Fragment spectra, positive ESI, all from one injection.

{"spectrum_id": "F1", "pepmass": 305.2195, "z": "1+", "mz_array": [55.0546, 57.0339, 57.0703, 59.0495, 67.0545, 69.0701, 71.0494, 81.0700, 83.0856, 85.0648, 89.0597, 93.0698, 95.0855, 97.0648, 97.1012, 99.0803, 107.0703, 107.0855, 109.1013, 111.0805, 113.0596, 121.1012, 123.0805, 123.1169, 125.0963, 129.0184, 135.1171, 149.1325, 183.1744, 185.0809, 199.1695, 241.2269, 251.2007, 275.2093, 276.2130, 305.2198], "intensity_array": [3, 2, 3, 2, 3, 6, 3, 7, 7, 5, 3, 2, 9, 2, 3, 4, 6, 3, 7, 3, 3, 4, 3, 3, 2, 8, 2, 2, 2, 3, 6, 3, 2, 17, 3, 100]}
Ion C16H30N2NaO2+, likely [M+Na]+ of C16H30N2O2; structure open. This ion alone may not settle the call. Retention 4.2 min.
Peak assignments: m/z 305.2198 C16H30N2NaO2+ precursor; m/z 275.2093 C15H28N2NaO+ loss of CH2O; m/z 251.2007 C16H27O2+ loss of H3N2Na; m/z 241.2269 C14H29N2O+ loss of C2HNaO; m/z 199.1695 C12H23O2+ loss of C4H7N2Na; m/z 183.1744 C12H23O+ loss of C4H7N2NaO; m/z 149.1325 C11H17+ loss of C5H13N2NaO2; m/z 135.1171 C10H15+ loss of C6H15N2NaO2; m/z 125.0963 C8H13O+ loss of C8H17N2NaO; m/z 123.0805 C8H11O+ loss of C8H19N2NaO; m/z 113.0596 C6H9O2+ loss of C10H21N2Na; m/z 111.0805 C7H11O+ loss of C9H19N2NaO; m/z 109.1013 C8H13+ loss of C8H17N2NaO2; m/z 107.0855 C8H11+ loss of C8H19N2NaO2; m/z 99.0803 C6H11O+; m/z 97.1012 C7H13+; m/z 97.0648 C6H9O+; m/z 95.0855 C7H11+; m/z 93.0698 C7H9+; m/z 85.0648 C5H9O+; m/z 83.0856 C6H11+; m/z 81.0700 C6H9+; m/z 71.0494 C4H7O+; m/z 69.0701 C5H9+; m/z 67.0545 C5H7+; m/z 59.0495 C3H7O+; m/z 57.0703 C4H9+; m/z 57.0339 C3H5O+; m/z 55.0546 C4H7+

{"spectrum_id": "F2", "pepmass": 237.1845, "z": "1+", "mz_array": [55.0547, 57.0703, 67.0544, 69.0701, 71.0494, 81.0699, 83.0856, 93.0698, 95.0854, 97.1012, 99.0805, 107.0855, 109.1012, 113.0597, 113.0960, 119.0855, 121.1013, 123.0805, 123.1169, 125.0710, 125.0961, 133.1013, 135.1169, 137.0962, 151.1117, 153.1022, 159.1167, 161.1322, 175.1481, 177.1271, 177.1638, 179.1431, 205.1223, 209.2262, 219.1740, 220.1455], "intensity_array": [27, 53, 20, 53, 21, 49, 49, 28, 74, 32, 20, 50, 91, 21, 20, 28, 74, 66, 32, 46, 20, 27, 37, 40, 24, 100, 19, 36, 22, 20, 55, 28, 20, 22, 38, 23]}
Mass differences fit H2O to 219.1740, C2H4O2 to 177.1638. By mass alone: 161.1322 C12H17+, 151.1117 C10H15O+, 137.0962 C9H13O+, 135.1169 C10H15+, 133.1013 C10H13+, 125.0961 C8H13O+, 123.0805 C8H11O+, 119.0855 C9H11+, 113.0960 C7H13O+, 113.0597 C6H9O2+, 109.1012 C8H13+, 107.0855 C8H11+, 99.0805 C6H11O+, 97.1012 C7H13+, 95.0854 C7H11+, 93.0698 C7H9+, 83.0856 C6H11+, 81.0699 C6H9+, 71.0494 C4H7O+, 69.0701 C5H9+, 67.0544 C5H7+, 57.0703 C4H9+, 55.0547 C4H7+. Formula: undetermined. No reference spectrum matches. Retention 4.2 min.

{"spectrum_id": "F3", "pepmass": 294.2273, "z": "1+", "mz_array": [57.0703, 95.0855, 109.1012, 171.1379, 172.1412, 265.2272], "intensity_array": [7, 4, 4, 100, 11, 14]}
By mass alone: 57.0703 C4H9+. Formula candidates: C14H32NO5+ (56% of fragment height). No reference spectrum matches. Retention 4.2 min.

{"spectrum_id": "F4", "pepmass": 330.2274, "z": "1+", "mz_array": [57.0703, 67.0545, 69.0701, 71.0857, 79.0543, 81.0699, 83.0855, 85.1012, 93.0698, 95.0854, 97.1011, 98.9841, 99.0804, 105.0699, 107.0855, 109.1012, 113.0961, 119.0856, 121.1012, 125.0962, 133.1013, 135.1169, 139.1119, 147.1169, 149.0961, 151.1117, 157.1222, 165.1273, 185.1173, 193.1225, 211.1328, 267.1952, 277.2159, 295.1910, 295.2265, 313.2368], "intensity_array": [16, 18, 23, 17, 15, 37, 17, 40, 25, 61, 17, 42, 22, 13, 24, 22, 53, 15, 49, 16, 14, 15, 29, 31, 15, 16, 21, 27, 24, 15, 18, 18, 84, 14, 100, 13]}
Mass differences fit H2O + NH3 to 295.1910. By mass alone: 165.1273 C11H17O+, 157.1222 C9H17O2+, 151.1117 C10H15O+, 139.1119 C9H15O+, 135.1169 C10H15+, 125.0962 C8H13O+, 119.0856 C9H11+, 113.0961 C7H13O+, 109.1012 C8H13+, 107.0855 C8H11+, 105.0699 C8H9+, 99.0804 C6H11O+, 97.1011 C7H13+, 95.0854 C7H11+, 93.0698 C7H9+, 85.1012 C6H13+, 83.0855 C6H11+, 81.0699 C6H9+, 79.0543 C6H7+, 71.0857 C5H11+, 69.0701 C5H9+, 67.0545 C5H7+, 57.0703 C4H9+. Formula: undetermined. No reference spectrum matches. Retention 4.3 min.

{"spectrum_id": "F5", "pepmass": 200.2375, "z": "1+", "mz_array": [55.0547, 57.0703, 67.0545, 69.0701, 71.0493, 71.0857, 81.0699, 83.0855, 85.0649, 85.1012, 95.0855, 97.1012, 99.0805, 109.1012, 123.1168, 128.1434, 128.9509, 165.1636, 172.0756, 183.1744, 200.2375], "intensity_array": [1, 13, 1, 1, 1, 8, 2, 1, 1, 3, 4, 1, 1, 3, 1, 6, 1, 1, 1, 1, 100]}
Formula candidates: C13H30N+ (72% of fragment height). Top candidate: [M+H]+ of C13H29N. If C13H30N+: peaks explained: 128.1434 C8H18N+, 97.1012 C7H13+, 85.1012 C6H13+, 83.0855 C6H11+, 71.0857 C5H11+, 69.0701 C5H9+, 57.0703 C4H9+, 55.0547 C4H7+. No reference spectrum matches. Retention 4.3 min.

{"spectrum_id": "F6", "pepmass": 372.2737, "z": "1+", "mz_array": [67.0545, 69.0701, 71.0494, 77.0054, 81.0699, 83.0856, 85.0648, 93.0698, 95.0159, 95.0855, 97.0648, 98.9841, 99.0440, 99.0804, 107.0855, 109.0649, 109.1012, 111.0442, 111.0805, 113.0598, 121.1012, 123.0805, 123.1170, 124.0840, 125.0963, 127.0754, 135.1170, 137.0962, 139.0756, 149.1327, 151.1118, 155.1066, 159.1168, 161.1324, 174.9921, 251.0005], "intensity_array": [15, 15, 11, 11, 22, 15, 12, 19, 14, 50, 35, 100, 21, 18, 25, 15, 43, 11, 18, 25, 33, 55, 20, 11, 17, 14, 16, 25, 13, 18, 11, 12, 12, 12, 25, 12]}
Ion C20H38NO5+, likely [M+NH4]+ of C20H34O5; structure open. Retention 4.3 min.
Peak assignments: m/z 161.1324 C12H17+; m/z 159.1168 C12H15+; m/z 155.1066 C9H15O2+; m/z 151.1118 C10H15O+; m/z 149.1327 C11H17+; m/z 139.0756 C8H11O2+; m/z 137.0962 C9H13O+; m/z 135.1170 C10H15+; m/z 127.0754 C7H11O2+; m/z 125.0963 C8H13O+; m/z 123.0805 C8H11O+; m/z 113.0598 C6H9O2+; m/z 111.0805 C7H11O+; m/z 111.0442 C6H7O2+; m/z 109.1012 C8H13+; m/z 109.0649 C7H9O+; m/z 107.0855 C8H11+; m/z 99.0804 C6H11O+; m/z 99.0440 C5H7O2+; m/z 97.0648 C6H9O+; m/z 95.0855 C7H11+; m/z 93.0698 C7H9+; m/z 85.0648 C5H9O+; m/z 83.0856 C6H11+; m/z 81.0699 C6H9+; m/z 71.0494 C4H7O+; m/z 69.0701 C5H9+; m/z 67.0545 C5H7+

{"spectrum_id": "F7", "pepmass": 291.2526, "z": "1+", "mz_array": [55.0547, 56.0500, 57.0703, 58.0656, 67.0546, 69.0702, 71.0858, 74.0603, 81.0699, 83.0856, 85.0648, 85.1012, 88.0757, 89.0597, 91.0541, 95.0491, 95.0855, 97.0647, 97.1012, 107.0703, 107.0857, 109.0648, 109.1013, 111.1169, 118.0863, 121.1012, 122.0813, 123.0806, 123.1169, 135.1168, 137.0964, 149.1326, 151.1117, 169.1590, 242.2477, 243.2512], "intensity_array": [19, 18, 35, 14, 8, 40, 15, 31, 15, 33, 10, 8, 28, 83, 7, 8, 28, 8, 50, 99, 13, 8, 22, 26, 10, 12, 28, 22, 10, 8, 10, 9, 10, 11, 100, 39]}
Best ion formula, uncertain: C16H35O4+. This spectrum alone may not be enough to confirm it. Retention 4.3 min.
Peak assignments: m/z 151.1117 C10H15O+ loss of C6H20O3; m/z 149.1326 C11H17+ loss of C5H18O4; m/z 137.0964 C9H13O+ loss of C7H22O3; m/z 135.1168 C10H15+ loss of C6H20O4; m/z 123.0806 C8H11O+ loss of C8H24O3; m/z 111.1169 C8H15+ loss of C8H20O4; m/z 109.1013 C8H13+ loss of C8H22O4; m/z 109.0648 C7H9O+ loss of C9H26O3; m/z 107.0857 C8H11+ loss of C8H24O4; m/z 107.0703 C4H11O3+ loss of C12H24O; m/z 97.1012 C7H13+ loss of C9H22O4; m/z 97.0647 C6H9O+ loss of C10H26O3; m/z 95.0855 C7H11+ loss of C9H24O4; m/z 95.0491 C6H7O+ loss of C10H28O3; m/z 91.0541 C7H7+; m/z 85.1012 C6H13+; m/z 85.0648 C5H9O+; m/z 83.0856 C6H11+; m/z 81.0699 C6H9+; m/z 71.0858 C5H11+; m/z 69.0702 C5H9+; m/z 67.0546 C5H7+; m/z 57.0703 C4H9+; m/z 55.0547 C4H7+
Structure candidates for C16H34O4 [M+H]+, most likely first: 2-[2-(2-decoxyethoxy)ethoxy]ethanol, CCCCCCCCCCOCCOCCOCCO: 0.13; something else: 0.87

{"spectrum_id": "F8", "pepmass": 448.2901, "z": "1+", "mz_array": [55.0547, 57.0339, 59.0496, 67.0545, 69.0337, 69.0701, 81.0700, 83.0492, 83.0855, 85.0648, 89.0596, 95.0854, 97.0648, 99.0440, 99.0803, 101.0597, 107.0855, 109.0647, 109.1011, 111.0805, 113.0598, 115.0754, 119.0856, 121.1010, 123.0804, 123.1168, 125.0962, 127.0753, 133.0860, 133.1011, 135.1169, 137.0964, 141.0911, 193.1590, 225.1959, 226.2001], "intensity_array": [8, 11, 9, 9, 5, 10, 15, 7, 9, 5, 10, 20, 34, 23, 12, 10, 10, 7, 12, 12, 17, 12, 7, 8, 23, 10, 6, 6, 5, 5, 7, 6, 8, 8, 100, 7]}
Composition C22H42NO8+; not identified further. Retention 4.3 min.
Peak assignments: m/z 193.1590 C13H21O+; m/z 141.0911 C8H13O2+; m/z 137.0964 C9H13O+; m/z 135.1169 C10H15+; m/z 133.1011 C10H13+; m/z 133.0860 C6H13O3+; m/z 127.0753 C7H11O2+; m/z 125.0962 C8H13O+; m/z 123.0804 C8H11O+; m/z 119.0856 C9H11+; m/z 115.0754 C6H11O2+; m/z 113.0598 C6H9O2+; m/z 111.0805 C7H11O+; m/z 109.1011 C8H13+; m/z 109.0647 C7H9O+; m/z 107.0855 C8H11+; m/z 101.0597 C5H9O2+; m/z 99.0803 C6H11O+; m/z 99.0440 C5H7O2+; m/z 97.0648 C6H9O+; m/z 95.0854 C7H11+; m/z 89.0596 C4H9O2+; m/z 85.0648 C5H9O+; m/z 83.0855 C6H11+; m/z 83.0492 C5H7O+; m/z 81.0700 C6H9+; m/z 69.0701 C5H9+; m/z 69.0337 C4H5O+; m/z 67.0545 C5H7+; m/z 59.0496 C3H7O+; m/z 57.0339 C3H5O+; m/z 55.0547 C4H7+

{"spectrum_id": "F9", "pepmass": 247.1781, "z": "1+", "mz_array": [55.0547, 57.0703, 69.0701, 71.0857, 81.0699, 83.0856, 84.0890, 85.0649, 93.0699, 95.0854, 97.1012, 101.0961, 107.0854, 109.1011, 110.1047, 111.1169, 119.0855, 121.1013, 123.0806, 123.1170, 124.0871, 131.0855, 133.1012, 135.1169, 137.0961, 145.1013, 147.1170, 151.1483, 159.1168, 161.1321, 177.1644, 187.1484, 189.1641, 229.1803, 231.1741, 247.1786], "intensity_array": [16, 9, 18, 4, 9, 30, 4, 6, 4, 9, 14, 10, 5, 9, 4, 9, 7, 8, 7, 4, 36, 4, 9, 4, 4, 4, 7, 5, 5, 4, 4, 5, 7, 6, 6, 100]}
By mass alone: 151.1483 C11H19+, 137.0961 C9H13O+, 135.1169 C10H15+, 123.0806 C8H11O+, 111.1169 C8H15+, 109.1011 C8H13+, 107.0854 C8H11+, 101.0961 C6H13O+, 97.1012 C7H13+, 95.0854 C7H11+, 93.0699 C7H9+, 85.0649 C5H9O+, 83.0856 C6H11+, 81.0699 C6H9+, 71.0857 C5H11+, 69.0701 C5H9+, 57.0703 C4H9+, 55.0547 C4H7+. Formula: undetermined. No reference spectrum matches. Retention 4.3 min.

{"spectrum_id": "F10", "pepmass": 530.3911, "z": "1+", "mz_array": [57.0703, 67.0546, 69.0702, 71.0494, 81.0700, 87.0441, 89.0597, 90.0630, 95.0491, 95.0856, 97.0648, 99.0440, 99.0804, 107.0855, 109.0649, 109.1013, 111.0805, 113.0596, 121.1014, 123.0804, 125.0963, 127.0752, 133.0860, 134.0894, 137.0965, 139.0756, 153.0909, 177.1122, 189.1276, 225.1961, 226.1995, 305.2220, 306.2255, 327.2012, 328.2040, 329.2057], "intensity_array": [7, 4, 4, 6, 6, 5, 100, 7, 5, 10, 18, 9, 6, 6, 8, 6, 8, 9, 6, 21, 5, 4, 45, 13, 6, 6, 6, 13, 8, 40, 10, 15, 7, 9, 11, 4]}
By mass alone: 139.0756 C8H11O2+, 137.0965 C9H13O+, 133.0860 C6H13O3+, 125.0963 C8H13O+, 123.0804 C8H11O+, 113.0596 C6H9O2+, 111.0805 C7H11O+, 109.1013 C8H13+, 109.0649 C7H9O+, 107.0855 C8H11+, 99.0804 C6H11O+, 99.0440 C5H7O2+, 97.0648 C6H9O+, 95.0856 C7H11+, 95.0491 C6H7O+, 89.0597 C4H9O2+, 81.0700 C6H9+, 71.0494 C4H7O+, 57.0703 C4H9+. Often a marker: 133.0860 (polyethylene glycol unit), 89.0597 (polyethylene glycol unit); isomers are possible. Formula: undetermined. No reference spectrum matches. Retention 4.3 min.

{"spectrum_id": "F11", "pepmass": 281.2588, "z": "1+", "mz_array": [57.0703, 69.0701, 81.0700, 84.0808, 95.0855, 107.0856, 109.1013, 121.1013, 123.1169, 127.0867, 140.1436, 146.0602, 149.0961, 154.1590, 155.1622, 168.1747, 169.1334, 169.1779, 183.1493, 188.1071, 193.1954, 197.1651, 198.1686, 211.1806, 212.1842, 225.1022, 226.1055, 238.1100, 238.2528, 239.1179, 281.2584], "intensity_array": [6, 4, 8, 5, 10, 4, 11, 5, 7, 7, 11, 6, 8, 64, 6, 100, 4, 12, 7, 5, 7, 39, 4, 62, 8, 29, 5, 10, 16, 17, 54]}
Mass differences fit HNCO to 238.2528. By mass alone: 168.1747 C11H22N+, 154.1590 C10H20N+, 140.1436 C9H18N+, 127.0867 C6H11N2O+, 109.1013 C8H13+, 95.0855 C7H11+, 84.0808 C5H10N+, 81.0700 C6H9+, 57.0703 C4H9+. Formula candidates: C17H33N2O+ (77% of fragment height). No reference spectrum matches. Retention 4.3 min.

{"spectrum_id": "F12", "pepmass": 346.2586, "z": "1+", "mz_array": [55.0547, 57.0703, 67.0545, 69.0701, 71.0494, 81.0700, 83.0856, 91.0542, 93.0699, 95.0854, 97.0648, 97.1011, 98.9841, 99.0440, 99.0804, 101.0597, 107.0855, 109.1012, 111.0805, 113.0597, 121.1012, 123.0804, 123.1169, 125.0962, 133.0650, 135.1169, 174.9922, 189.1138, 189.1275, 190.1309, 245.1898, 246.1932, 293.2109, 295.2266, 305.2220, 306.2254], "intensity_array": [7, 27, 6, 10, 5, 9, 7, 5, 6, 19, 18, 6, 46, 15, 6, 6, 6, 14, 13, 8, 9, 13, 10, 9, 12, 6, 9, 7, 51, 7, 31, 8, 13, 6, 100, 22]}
By mass alone: 135.1169 C10H15+, 125.0962 C8H13O+, 123.0804 C8H11O+, 113.0597 C6H9O2+, 111.0805 C7H11O+, 109.1012 C8H13+, 107.0855 C8H11+, 101.0597 C5H9O2+, 99.0804 C6H11O+, 99.0440 C5H7O2+, 97.1011 C7H13+, 97.0648 C6H9O+, 95.0854 C7H11+, 93.0699 C7H9+, 91.0542 C7H7+, 83.0856 C6H11+, 81.0700 C6H9+, 71.0494 C4H7O+, 69.0701 C5H9+, 67.0545 C5H7+, 57.0703 C4H9+, 55.0547 C4H7+. Formula: undetermined. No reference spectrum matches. Retention 4.4 min.

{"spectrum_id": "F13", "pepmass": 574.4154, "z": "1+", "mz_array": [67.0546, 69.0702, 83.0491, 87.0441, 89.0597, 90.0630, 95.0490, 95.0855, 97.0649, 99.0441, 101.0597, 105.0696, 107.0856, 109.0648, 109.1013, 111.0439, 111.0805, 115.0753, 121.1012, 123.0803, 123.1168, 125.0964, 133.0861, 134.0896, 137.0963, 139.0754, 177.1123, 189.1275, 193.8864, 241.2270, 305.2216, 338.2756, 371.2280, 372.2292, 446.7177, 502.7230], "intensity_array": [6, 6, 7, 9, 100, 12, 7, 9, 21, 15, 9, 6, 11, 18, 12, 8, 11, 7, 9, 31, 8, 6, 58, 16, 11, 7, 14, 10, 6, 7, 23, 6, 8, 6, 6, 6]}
Best ion formula, uncertain: C27H60NO11+. This spectrum alone may not be enough to confirm it. Retention 4.4 min.
Peak assignments: m/z 371.2280 C16H35O9+; m/z 189.1275 C13H17O+; m/z 177.1123 C8H17O4+; m/z 139.0754 C8H11O2+; m/z 137.0963 C9H13O+; m/z 133.0861 C6H13O3+; m/z 125.0964 C8H13O+; m/z 123.0803 C8H11O+; m/z 115.0753 C6H11O2+; m/z 111.0805 C7H11O+; m/z 111.0439 C6H7O2+; m/z 109.1013 C8H13+; m/z 109.0648 C7H9O+; m/z 107.0856 C8H11+; m/z 105.0696 C8H9+; m/z 101.0597 C5H9O2+; m/z 99.0441 C5H7O2+; m/z 97.0649 C6H9O+; m/z 95.0855 C7H11+; m/z 95.0490 C6H7O+; m/z 89.0597 C4H9O2+; m/z 87.0441 C4H7O2+; m/z 83.0491 C5H7O+; m/z 69.0702 C5H9+; m/z 67.0546 C5H7+

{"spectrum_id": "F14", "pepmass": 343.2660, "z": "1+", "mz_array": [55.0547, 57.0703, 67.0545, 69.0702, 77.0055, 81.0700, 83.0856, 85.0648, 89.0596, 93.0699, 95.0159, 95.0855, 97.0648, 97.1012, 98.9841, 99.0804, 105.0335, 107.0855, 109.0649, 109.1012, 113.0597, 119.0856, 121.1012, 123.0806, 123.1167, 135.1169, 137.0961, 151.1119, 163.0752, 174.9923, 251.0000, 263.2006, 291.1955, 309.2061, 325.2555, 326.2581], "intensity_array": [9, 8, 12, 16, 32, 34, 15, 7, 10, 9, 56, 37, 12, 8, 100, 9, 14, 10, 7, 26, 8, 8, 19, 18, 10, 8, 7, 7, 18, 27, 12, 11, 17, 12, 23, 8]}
Mass differences fit H2O to 325.2555. By mass alone: 137.0961 C9H13O+, 135.1169 C10H15+, 123.0806 C8H11O+, 119.0856 C9H11+, 113.0597 C6H9O2+, 109.1012 C8H13+, 109.0649 C7H9O+, 107.0855 C8H11+, 99.0804 C6H11O+, 97.1012 C7H13+, 97.0648 C6H9O+, 95.0855 C7H11+, 93.0699 C7H9+, 89.0596 C4H9O2+, 85.0648 C5H9O+, 83.0856 C6H11+, 81.0700 C6H9+, 69.0702 C5H9+, 67.0545 C5H7+, 57.0703 C4H9+, 55.0547 C4H7+. Formula: undetermined. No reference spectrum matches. Retention 4.4 min.

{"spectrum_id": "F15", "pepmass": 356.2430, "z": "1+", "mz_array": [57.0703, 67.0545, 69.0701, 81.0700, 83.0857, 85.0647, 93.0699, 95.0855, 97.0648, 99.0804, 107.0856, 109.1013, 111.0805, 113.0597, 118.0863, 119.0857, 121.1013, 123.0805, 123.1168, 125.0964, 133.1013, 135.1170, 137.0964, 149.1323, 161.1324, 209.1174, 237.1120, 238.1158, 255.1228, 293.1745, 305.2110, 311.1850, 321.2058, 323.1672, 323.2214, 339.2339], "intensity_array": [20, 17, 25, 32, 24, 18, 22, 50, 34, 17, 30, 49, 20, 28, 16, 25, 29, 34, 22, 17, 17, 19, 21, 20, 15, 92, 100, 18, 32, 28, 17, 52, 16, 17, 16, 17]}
Best ion formula, uncertain: C19H34NO5+. Retention 4.4 min.
Peak assignments: m/z 321.2058 C19H29O4+ loss of H2O + NH3; m/z 311.1850 C17H27O5+ loss of C2H7N; m/z 293.1745 C17H25O4+ loss of C2H9NO; m/z 255.1228 C13H19O5+ loss of C6H15N; m/z 209.1174 C12H17O3+ loss of C7H17NO2; m/z 161.1324 C12H17+ loss of C7H17NO5; m/z 149.1323 C11H17+; m/z 137.0964 C9H13O+; m/z 135.1170 C10H15+; m/z 133.1013 C10H13+; m/z 125.0964 C8H13O+; m/z 123.0805 C8H11O+; m/z 119.0857 C9H11+; m/z 113.0597 C6H9O2+; m/z 111.0805 C7H11O+; m/z 109.1013 C8H13+; m/z 107.0856 C8H11+; m/z 99.0804 C6H11O+; m/z 97.0648 C6H9O+; m/z 95.0855 C7H11+; m/z 93.0699 C7H9+; m/z 85.0647 C5H9O+; m/z 83.0857 C6H11+; m/z 81.0700 C6H9+; m/z 69.0701 C5H9+; m/z 67.0545 C5H7+; m/z 57.0703 C4H9+

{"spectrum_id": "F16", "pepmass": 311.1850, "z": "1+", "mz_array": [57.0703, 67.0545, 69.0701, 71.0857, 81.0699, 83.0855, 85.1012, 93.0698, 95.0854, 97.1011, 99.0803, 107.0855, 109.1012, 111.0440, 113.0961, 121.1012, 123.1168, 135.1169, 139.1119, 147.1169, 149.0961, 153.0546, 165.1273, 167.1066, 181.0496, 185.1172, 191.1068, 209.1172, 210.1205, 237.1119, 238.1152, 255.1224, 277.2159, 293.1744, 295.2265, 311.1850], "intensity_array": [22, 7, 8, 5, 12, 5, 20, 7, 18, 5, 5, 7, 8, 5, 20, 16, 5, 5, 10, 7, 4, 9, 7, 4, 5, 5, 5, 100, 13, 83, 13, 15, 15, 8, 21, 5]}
Ion C17H27O5+, likely [M+H]+ of C17H26O5; structure open. Retention 4.4 min.
Peak assignments: m/z 311.1850 C17H27O5+ precursor; m/z 293.1744 C17H25O4+ loss of H2O; m/z 255.1224 C13H19O5+ loss of C4H8; m/z 237.1119 C13H17O4+ loss of C4H10O; m/z 209.1172 C12H17O3+ loss of C5H10O2; m/z 191.1068 C12H15O2+ loss of C5H12O3; m/z 185.1172 C10H17O3+ loss of C7H10O2; m/z 181.0496 C9H9O4+ loss of C8H18O; m/z 167.1066 C10H15O2+ loss of C7H12O3; m/z 165.1273 C11H17O+ loss of C6H10O4; m/z 153.0546 C8H9O3+ loss of C9H18O2; m/z 149.0961 C10H13O+ loss of C7H14O4; m/z 147.1169 C11H15+ loss of C6H12O5; m/z 139.1119 C9H15O+ loss of C8H12O4; m/z 135.1169 C10H15+ loss of C7H12O5; m/z 113.0961 C7H13O+ loss of C10H14O4; m/z 111.0440 C6H7O2+; m/z 109.1012 C8H13+; m/z 107.0855 C8H11+; m/z 99.0803 C6H11O+; m/z 97.1011 C7H13+; m/z 95.0854 C7H11+; m/z 93.0698 C7H9+; m/z 85.1012 C6H13+; m/z 83.0855 C6H11+; m/z 81.0699 C6H9+; m/z 71.0857 C5H11+; m/z 69.0701 C5H9+; m/z 67.0545 C5H7+; m/z 57.0703 C4H9+

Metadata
Mass spectrometer: Q Exactive
This injection: run type: blank
Data set: Mice GI lumen contents
